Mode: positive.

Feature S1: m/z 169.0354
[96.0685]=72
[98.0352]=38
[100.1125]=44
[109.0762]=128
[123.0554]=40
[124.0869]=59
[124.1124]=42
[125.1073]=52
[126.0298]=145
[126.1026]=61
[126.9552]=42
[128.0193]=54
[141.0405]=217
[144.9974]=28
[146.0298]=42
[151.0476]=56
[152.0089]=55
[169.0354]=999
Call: Neutral losses: NH3 to 152.0089, CO to 141.0405, HNCO to 126.0298. Peaks explained: 141.0405 C4H5N4O2+, 126.0298 C4H4N3O2+, 98.0352 C3H4N3O+. [M+H]+ of C5H4N4O3, probably Uric acid, O=c1[nH]c(=O)c2[nH]c(O)nc2[nH]1. tR 0.3 min.

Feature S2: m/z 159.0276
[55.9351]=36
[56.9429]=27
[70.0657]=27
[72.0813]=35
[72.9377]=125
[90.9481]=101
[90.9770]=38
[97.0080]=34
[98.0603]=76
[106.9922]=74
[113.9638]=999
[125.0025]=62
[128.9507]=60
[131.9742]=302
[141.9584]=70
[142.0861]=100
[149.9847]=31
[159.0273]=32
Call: Reads as inorganic or metal-containing ion. This scan alone may not settle the call. Confidence 0.78. tR 0.3 min.

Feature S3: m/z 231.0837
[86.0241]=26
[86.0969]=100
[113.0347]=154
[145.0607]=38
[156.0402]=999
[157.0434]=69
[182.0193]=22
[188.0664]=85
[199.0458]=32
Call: Low-mass fragments fit 113.0347 C4H5N2O2+. tR 0.4 min.

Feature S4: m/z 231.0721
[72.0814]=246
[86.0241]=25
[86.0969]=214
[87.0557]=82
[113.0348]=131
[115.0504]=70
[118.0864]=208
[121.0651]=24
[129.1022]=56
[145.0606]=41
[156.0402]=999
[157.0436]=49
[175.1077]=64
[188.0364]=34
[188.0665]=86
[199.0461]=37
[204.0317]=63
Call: Neutral losses: C2H5NO2 to 156.0402. Assigned ions: 156.0402 C5H6N3O3+, 72.0814 C4H10N+. Ion C7H11N4O5+, likely [M+H]+ of C7H10N4O5; structure open. Confidence 0.88. tR 0.4 min.

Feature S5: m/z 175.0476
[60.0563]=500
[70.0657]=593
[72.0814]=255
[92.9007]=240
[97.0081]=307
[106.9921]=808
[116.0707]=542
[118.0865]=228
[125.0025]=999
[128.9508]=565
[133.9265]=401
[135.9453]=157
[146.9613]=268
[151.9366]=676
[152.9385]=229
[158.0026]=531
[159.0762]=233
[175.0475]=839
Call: Ion formula probably C7H8N2NaO2+. Another ion of the same compound would help confirm this. Much of the strong signal is not assigned to this ion. tR 0.4 min.

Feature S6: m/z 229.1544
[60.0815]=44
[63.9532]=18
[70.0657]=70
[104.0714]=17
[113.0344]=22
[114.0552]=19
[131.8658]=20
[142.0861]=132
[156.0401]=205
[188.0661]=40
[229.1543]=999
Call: Composition C11H21N2O3+; not identified further. Class: Carboxylic acids and derivatives. This scan alone may not settle the call. Confidence 0.97. tR 0.4 min.

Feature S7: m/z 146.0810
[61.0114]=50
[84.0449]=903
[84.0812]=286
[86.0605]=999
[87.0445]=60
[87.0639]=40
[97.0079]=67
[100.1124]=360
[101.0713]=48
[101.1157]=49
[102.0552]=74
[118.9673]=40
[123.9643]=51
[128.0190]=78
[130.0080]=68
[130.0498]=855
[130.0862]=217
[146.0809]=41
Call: Neutral losses: C2H4O2 to 86.0605. Fragment formulas: 86.0605 C4H8NO+, 84.0449 C4H6NO+. [M+H]+ of C6H11NO3, probably 4-acetamidobutanoate, CC(=O)NCCCC(=O)O. Class: Carboxylic acids and derivatives. Confidence 0.82. tR 0.4 min.
Candidates for C6H11NO3 [M+H]+, with the chance of each: 4-acetamidobutanoate, CC(=O)NCCCC(=O)O 82%; other 18%

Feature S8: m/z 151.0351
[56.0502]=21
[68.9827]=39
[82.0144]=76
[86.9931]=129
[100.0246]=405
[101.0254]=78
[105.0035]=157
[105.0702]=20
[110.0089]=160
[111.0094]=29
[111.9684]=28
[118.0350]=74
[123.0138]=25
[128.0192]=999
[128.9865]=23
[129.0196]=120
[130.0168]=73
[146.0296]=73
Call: Probably not a sample metabolite as such: magnesium adduct ion, MgC5H7N2O2+. Confidence 0.79. tR 0.4 min.

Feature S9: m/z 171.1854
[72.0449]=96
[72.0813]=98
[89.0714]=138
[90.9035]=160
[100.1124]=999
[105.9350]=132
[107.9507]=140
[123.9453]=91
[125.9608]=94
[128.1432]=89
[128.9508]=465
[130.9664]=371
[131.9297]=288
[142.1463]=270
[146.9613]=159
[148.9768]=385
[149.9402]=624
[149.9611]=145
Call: Peaks explained: 128.1432 C8H18N+, 100.1124 C6H14N+, 72.0813 C4H10N+. Ion C10H23N2+, likely [M+H]+ of C10H22N2; structure open. Much of the strong signal is not assigned to this ion. tR 0.5 min.

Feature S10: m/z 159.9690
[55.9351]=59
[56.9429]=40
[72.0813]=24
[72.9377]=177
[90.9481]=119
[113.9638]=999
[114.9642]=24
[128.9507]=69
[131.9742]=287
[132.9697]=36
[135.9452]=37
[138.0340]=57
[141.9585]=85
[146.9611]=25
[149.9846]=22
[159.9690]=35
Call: Reads as inorganic or metal-containing ion. Confidence 0.80. tR 0.5 min.

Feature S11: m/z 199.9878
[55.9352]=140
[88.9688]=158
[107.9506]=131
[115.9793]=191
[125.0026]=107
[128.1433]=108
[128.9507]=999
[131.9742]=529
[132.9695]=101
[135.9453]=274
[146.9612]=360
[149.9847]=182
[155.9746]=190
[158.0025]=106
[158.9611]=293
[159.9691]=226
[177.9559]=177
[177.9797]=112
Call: Reads as inorganic or metal-containing ion. Confidence 0.80. tR 0.5 min.

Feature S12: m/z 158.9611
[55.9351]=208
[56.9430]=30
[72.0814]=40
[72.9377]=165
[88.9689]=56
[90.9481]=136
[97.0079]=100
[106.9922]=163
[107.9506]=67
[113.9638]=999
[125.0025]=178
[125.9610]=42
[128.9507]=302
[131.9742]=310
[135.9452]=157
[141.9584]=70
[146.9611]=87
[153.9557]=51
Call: Reads as inorganic or metal-containing ion. Confidence 0.80. tR 0.5 min.

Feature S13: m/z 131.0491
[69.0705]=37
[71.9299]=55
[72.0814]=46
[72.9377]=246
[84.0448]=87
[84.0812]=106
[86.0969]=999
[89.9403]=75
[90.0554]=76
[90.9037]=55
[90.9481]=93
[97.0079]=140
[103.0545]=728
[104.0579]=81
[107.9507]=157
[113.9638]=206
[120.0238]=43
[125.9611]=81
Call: Neutral losses: CO to 103.0545. Low-mass fragments fit 103.0545 C8H7+, 84.0812 C5H10N+. tR 0.5 min.

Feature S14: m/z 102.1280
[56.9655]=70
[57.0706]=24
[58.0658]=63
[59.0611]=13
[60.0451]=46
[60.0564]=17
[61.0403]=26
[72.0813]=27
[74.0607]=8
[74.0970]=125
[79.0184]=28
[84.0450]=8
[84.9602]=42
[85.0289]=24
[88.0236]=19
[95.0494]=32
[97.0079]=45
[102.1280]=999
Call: Neutral losses: C2H4 to 74.0970, C2H7N to 57.0706. Main product ions: 74.0970 C4H12N+, 72.0813 C4H10N+, 58.0658 C3H8N+. [M+H]+ of C6H15N; best candidate, uncertain: Triethylamine, CCN(CC)CC. tR 0.5 min.

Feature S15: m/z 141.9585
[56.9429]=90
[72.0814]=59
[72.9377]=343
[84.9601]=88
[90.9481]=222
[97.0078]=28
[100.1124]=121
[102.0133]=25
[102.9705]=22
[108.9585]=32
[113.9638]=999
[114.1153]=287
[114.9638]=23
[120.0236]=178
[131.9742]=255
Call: Reads as inorganic or metal-containing ion. Confidence 0.80. tR 0.5 min.

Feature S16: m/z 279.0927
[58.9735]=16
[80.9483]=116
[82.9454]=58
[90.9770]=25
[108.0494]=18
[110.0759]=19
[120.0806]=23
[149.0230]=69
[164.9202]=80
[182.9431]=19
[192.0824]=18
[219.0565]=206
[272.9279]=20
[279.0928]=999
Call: Low-mass fragments fit 120.0806 C8H10N+. tR 0.5 min.

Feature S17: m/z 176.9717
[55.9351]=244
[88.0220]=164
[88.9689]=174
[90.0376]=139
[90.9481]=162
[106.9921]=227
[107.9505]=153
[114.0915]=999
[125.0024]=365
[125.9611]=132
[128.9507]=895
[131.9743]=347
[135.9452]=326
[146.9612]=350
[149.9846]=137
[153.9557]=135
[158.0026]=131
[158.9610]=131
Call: Reads as inorganic or metal-containing ion. Confidence 0.80. tR 0.5 min.

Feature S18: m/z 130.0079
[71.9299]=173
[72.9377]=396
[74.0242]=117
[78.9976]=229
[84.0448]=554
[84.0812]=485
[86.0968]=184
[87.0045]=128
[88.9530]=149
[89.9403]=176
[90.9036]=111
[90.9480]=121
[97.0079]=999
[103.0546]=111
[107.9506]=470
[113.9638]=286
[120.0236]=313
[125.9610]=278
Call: Not annotated. tR 0.6 min.

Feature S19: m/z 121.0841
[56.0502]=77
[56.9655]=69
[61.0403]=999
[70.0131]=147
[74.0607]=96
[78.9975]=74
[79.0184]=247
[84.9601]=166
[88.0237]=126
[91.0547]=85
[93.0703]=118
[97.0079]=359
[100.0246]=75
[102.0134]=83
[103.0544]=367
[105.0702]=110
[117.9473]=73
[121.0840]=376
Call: No confident match or formula. tR 0.6 min.

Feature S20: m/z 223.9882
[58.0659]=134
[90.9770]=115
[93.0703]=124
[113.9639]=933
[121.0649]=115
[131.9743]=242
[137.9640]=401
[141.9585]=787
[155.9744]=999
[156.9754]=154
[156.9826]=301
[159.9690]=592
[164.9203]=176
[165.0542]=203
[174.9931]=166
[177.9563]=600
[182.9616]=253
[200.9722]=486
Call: Reads as inorganic or metal-containing ion. Confidence 0.80. tR 0.6 min.

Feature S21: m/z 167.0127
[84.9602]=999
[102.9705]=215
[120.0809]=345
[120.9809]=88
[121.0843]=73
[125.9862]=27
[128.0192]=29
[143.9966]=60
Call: Probably not a sample metabolite as such: calcium adduct ion, CaC5H7N2O2+. Confidence 0.86. tR 0.6 min.

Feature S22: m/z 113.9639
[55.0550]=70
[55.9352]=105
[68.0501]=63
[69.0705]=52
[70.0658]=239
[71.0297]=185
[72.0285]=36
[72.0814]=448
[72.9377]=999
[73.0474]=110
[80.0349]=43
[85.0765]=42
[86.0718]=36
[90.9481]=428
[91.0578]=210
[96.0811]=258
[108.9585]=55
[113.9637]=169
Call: Probably not a sample metabolite as such: iron adduct ion, FeC2H4NO+. Confidence 0.97. tR 0.6 min.

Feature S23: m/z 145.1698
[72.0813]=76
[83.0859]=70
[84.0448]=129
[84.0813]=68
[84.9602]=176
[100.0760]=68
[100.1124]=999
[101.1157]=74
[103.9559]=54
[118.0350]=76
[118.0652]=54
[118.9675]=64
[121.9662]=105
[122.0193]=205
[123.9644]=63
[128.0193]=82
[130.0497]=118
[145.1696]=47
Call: Neutral losses: C2H7N to 100.1124. Main product ions: 100.1124 C6H14N+, 72.0813 C4H10N+. Ion C8H21N2+, likely [M+H]+ of C8H20N2; structure open. Class: Organonitrogen compounds. Confidence 0.89. tR 0.6 min.

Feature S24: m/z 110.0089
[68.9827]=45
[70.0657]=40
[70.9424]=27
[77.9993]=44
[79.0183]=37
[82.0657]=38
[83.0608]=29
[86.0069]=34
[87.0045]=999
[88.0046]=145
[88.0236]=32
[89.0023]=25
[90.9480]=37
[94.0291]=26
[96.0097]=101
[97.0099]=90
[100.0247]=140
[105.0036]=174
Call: Probably not a sample metabolite as such: magnesium adduct ion, MgC3H4NO2+. Confidence 0.94. tR 0.7 min.

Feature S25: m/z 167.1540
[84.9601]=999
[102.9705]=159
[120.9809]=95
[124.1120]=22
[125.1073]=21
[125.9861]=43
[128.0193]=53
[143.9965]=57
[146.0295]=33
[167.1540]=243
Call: Ion formula probably C10H19N2+. This spectrum alone may not be enough to confirm it. Much of the strong signal is not assigned to this ion. tR 0.7 min.

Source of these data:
Organism or sample type: Homo sapiens
Acquired on: Q Exactive
Study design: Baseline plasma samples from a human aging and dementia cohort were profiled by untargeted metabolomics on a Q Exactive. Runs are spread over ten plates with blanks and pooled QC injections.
This injection: material: blood plasma
Title: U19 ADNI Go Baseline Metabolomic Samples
Tags: plasma
